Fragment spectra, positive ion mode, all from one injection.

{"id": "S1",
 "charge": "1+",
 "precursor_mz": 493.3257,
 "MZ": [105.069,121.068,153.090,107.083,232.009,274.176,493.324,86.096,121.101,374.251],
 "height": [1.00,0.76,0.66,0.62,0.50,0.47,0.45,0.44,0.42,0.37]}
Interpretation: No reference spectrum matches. No formula scored well. By mass alone: 121.101 C9H13+, 86.096 C5H12N+. Possible markers: 86.096 (leucine or isoleucine immonium). Retention 3.4 min.

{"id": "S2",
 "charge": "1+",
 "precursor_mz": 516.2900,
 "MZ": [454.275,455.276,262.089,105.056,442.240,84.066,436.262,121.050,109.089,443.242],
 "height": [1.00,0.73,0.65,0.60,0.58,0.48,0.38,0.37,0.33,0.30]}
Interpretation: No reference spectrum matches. No formula scored well. Retention 2.4 min.

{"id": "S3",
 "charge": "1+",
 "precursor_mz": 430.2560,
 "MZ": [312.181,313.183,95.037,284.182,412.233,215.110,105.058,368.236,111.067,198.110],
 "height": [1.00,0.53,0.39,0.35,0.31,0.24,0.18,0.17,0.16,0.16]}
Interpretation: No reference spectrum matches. No formula scored well. Retention 1.9 min.

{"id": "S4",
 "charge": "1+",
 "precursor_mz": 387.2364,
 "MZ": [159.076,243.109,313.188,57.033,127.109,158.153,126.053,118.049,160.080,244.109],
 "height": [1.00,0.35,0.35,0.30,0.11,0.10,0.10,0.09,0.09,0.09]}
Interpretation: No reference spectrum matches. No formula scored well. By mass alone: 118.049 C4H8NO3+, 57.033 C3H5O+. Retention 2.1 min.

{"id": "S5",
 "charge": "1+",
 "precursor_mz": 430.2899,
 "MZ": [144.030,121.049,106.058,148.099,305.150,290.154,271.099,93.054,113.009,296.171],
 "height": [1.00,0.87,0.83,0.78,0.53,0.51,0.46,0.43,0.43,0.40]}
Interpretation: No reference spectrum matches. No formula scored well. By mass alone: 93.054 C3H9O3+. Retention 2.4 min.

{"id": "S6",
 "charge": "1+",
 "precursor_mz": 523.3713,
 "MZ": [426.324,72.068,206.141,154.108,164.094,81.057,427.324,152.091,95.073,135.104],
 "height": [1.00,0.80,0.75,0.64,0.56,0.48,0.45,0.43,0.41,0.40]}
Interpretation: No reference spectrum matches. Tentative formulas, best first: C29H51N2O6+ 0.23. Retention 1.7 min.

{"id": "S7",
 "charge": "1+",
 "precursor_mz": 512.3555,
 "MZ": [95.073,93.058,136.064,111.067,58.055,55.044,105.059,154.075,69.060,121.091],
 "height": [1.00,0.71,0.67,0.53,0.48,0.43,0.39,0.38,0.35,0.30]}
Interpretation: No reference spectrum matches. No formula scored well. Retention 2.0 min.

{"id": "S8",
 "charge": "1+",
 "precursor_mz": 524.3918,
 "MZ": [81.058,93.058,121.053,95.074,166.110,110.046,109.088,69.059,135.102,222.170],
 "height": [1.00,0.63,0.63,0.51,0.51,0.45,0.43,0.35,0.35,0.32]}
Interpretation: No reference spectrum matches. No formula scored well. By mass alone: 135.102 C6H15O3+. Retention 2.7 min.

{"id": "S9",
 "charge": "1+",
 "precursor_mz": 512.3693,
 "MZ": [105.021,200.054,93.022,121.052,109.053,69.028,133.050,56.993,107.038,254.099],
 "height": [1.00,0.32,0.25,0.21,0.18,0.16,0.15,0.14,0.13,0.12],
 "assignment": ["","","","","","","C5H9O4+","","",""]}
Interpretation: C25H55NO7P+; most likely C25H54NO7P as [M+H]+. No structure assigned. This scan alone may not settle the call. Retention 3.2 min.
Possible structures for C25H54NO7P [M+H]+ (probability): 1-O-(2-methoxyhexadecyl)-glycerol-3-phosphocholine, CCCCCCCCCCCCCCC(COCC(O)COP(=O)([O-])OCC[N+](C)(C)C)OC (43%); other (57%)

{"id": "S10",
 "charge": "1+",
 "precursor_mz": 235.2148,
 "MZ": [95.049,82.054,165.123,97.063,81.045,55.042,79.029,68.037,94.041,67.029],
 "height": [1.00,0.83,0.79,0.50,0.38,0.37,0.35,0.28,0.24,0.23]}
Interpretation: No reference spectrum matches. No formula scored well. By mass alone: 67.029 C3H3N2+. Retention 2.2 min.

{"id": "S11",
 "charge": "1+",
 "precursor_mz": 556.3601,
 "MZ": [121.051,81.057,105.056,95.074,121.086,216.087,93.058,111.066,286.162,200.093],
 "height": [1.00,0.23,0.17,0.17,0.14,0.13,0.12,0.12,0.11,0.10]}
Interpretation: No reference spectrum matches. Tentative formulas, best first: C33H50NO6+ 0.31; C26H55NO9P+ 0.22. By mass alone: 121.086 C5H13O3+. Retention 2.3 min.

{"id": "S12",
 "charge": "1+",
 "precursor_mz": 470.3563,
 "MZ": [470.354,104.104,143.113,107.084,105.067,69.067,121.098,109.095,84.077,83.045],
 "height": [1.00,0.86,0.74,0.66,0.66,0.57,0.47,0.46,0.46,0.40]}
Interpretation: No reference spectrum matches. No formula scored well. Retention 3.5 min.

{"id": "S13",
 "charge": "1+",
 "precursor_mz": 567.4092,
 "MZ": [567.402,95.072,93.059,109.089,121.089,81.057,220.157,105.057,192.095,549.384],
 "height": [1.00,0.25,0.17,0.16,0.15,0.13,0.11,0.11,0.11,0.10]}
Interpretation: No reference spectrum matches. No formula scored well. Retention 1.8 min.

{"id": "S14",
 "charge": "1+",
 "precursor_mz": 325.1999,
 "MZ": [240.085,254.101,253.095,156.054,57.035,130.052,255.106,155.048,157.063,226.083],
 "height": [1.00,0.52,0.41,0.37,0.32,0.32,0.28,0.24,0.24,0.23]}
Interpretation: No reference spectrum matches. No formula scored well. By mass alone: 57.035 C3H5O+. Retention 2.2 min.

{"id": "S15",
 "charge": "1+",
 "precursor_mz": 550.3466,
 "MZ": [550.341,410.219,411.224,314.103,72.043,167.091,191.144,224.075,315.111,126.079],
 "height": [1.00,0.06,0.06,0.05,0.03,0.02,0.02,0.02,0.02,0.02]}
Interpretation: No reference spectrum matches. No formula scored well. By mass alone: 72.043 C3H6NO+. Retention 2.7 min.

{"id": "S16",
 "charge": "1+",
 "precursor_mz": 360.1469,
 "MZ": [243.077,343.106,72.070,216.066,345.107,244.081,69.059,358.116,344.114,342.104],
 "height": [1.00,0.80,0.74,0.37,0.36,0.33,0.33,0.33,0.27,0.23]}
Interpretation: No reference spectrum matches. No formula scored well. Retention 2.2 min.

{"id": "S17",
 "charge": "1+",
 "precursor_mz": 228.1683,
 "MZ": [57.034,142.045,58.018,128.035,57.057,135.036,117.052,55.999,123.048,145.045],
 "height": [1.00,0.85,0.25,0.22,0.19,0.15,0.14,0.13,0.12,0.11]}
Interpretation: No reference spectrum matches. No formula scored well. Retention 2.4 min.

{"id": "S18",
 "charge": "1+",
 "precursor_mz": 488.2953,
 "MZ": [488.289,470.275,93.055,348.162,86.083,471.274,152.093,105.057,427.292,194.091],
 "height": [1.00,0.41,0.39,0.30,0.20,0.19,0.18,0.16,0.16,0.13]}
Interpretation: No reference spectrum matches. No formula scored well. Retention 2.3 min.

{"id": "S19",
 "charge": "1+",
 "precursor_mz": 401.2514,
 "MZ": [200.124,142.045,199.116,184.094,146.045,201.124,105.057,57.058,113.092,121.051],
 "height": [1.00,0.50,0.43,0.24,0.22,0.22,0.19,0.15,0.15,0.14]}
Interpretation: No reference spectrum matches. No formula scored well. Retention 2.4 min.

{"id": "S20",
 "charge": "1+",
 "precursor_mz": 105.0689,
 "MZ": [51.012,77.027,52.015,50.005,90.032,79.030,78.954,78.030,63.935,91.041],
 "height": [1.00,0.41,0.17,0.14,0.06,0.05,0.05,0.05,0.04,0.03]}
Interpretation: The ion is C8H9+. This scan alone may not settle the call. Much of the strong signal is not assigned to this ion. Retention 2.2 min.

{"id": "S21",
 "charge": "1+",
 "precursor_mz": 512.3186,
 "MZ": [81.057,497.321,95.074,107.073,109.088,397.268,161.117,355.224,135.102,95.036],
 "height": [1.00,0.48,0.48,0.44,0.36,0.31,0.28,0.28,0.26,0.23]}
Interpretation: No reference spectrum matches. No formula scored well. By mass alone: 135.102 C6H15O3+. Retention 1.9 min.

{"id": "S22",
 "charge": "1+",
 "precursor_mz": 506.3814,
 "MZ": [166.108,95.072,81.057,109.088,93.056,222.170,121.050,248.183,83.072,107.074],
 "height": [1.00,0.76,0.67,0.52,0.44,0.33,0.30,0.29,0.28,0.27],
 "assignment": ["C6H16NO4+","","","","","C10H24NO4+","C4H9O4+","C12H26NO4+","",""]}
Interpretation: Tentative composition C30H52NO5+. Another ion of the same compound would help confirm this. Retention 2.7 min.

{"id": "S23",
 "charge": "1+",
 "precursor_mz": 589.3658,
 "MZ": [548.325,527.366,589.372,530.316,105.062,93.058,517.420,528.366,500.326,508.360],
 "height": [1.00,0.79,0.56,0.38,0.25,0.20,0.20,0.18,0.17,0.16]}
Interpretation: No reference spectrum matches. Tentative formulas, best first: C29H53N2O10+ 0.37; C33H53N2O5S+ 0.09. Retention 3.1 min.

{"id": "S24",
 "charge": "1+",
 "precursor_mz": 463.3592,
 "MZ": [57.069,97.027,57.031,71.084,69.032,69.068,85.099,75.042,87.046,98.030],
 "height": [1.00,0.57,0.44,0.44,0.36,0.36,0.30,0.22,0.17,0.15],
 "assignment": ["C4H9+","C5H5O2+","","C5H11+","C4H5O+","","","","",""]}
Interpretation: C25H51O7+; most likely C25H50O7 as [M+H]+. No structure assigned. This scan alone may not settle the call. Retention 3.5 min.
Possible structures for C25H50O7 [M+H]+ (probability): sacrotride A, CCCCCCC(C)CCCCCCCCCOCC(O)COC1C(O)C(O)C(O)C1O (16%); CC(C)CCCCCCCCCCCCCCOCC(O)COC1C(O)C(O)C(O)C1O (7%); other (77%)

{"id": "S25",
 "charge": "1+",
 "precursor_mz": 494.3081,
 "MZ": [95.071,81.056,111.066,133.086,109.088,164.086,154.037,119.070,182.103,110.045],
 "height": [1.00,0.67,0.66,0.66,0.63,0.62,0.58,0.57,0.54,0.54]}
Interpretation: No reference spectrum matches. No formula scored well. By mass alone: 119.070 C5H11O3+. Retention 1.9 min.

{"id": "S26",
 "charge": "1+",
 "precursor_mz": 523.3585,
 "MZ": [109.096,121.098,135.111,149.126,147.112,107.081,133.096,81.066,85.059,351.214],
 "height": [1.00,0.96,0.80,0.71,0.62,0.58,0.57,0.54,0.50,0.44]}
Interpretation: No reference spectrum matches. No formula scored well. By mass alone: 147.112 C6H15N2O2+, 133.096 C5H13N2O2+. Retention 3.1 min.

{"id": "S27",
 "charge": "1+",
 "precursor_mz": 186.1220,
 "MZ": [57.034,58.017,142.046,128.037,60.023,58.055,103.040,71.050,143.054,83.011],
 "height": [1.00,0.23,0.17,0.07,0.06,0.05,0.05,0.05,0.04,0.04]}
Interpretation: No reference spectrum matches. No formula scored well. Retention 1.9 min.

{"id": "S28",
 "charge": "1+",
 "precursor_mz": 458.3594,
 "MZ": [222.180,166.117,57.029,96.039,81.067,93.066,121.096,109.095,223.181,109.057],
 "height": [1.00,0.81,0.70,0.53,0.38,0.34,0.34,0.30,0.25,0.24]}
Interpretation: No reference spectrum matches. No formula scored well. By mass alone: 121.096 C4H13N2O2+. Retention 3.4 min.

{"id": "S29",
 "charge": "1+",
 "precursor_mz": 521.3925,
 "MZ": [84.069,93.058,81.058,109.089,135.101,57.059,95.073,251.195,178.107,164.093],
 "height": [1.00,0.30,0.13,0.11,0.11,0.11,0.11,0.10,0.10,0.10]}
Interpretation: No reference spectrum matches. Tentative formulas, best first: C30H53N2O5+ 0.26. By mass alone: 135.101 C6H15O3+. Retention 2.1 min.

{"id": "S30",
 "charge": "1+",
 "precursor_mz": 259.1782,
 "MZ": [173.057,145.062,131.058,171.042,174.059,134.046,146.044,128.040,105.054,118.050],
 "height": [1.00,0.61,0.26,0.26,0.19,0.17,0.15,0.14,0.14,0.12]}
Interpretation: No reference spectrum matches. No formula scored well. Retention 2.1 min.

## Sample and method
Species named by the depositors: Marine sponges, algae and tunicates
Study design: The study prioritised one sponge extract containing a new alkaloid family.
Extract: n-BuOH partition of EtOH extract
Method: UPLC-QTOF MS/MS, Agilent 6545
Material: marine sponge n-BuOH extract
Study: Marine Specimens Lab
Accession: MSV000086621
